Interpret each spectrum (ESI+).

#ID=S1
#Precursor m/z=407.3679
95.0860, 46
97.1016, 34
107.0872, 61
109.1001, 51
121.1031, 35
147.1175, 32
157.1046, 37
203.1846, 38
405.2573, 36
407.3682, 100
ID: Fragment formulas: 147.1175 C11H15+, 97.1016 C7H13+, 95.0860 C7H11+. Best ion formula, uncertain: C30H47+. Much of the strong signal is not assigned to this ion. RT = 8.3 min

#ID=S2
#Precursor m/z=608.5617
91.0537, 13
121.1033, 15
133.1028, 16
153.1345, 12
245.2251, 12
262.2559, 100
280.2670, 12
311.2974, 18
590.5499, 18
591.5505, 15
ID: Neutral losses: H2O to 590.5499. Fragment formulas: 590.5499 C38H72NO3+, 91.0537 C7H7+. The ion is C38H74NO4+. Much of the strong signal is not assigned to this ion. RT = 8.4 min

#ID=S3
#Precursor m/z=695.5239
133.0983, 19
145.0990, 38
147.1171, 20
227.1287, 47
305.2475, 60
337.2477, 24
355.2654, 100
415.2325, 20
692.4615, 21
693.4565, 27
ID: By mass alone: 147.1171 C11H15+. Formula: undetermined. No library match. RT = 8.4 min

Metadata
Species: Homo sapiens
Instrument: maXis
Preparation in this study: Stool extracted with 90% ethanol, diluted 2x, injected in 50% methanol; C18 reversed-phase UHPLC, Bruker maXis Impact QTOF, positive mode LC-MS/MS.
Study design: Fecal metabolomics of infants, comparing those who responded to rotavirus vaccine with those who did not. Stool extracts were profiled by untargeted LC-MS/MS alongside blanks and pooled QC samples.
This injection: material: stool; clinical group: rotavirus vaccine non-responder; cesarean delivery: No; treatment: antibiotic use: <1 week; extract: 90% ethanol
Data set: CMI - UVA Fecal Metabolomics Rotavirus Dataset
Keywords: CMI, GNPS, Fecal, Metabolomics
MassIVE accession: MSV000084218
